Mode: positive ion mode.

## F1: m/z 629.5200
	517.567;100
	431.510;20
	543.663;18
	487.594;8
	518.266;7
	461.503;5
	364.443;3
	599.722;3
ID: Likely inorganic or metal-containing ion. This scan alone may not settle the call. Estimated probability 0.78. Observed at 35.6 min.

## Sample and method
Organism or sample type: Homo sapiens
Instrument: LTQ Orbitrap Velos
Method: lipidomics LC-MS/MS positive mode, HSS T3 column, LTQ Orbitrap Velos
Treatment: mock infection
Material: primary human airway epithelial cells
Time: 24 h
Project: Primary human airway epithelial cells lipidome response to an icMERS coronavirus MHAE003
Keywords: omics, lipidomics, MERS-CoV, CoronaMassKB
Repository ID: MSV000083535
